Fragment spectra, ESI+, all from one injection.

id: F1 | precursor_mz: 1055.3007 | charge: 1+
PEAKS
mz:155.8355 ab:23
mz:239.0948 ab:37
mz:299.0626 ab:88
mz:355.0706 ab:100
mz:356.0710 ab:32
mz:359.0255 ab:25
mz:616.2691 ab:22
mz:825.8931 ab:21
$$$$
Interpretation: Reads as siloxane background ion. (p = 0.95).

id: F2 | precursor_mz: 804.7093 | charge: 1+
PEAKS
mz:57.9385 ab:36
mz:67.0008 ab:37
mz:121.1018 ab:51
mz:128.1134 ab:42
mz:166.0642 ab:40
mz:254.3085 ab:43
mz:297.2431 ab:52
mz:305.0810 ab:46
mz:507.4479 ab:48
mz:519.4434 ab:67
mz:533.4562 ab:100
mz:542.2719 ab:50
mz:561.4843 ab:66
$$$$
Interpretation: Best ion formula, uncertain: C50H94NO6+.

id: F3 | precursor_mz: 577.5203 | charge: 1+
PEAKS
mz:57.0702 ab:11 <C4H9+>
mz:69.0702 ab:8 <C5H9+>
mz:81.0698 ab:12 <C6H9+>
mz:83.0857 ab:9 <C6H11+>
mz:85.1011 ab:6 <C6H13+>
mz:95.0857 ab:27 <C7H11+>
mz:97.1016 ab:7 <C7H13+>
mz:109.1019 ab:9 <C8H13+>
mz:186.7931 ab:6
mz:193.0203 ab:5
mz:255.0518 ab:6
mz:265.7780 ab:5
mz:577.5195 ab:100 <precursor>
$$$$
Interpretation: Best ion formula, uncertain: C37H69O4+.

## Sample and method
Source: Homo sapiens
Mass spectrometer: Thermo Q Exactive Orbitrap
Study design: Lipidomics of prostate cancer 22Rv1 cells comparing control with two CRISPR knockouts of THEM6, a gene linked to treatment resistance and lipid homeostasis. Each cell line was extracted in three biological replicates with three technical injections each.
Material: prostate cancer cells
Strain: 22Rv1
Genotype: THEM6 knockout 1 (CRISPR)
Extract: butanol-methanol 1:1
Run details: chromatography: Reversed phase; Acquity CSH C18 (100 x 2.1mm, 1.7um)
Study: THEM6-mediated lipid remodelling sustains stress resistance in cancer (Part 2)
Repository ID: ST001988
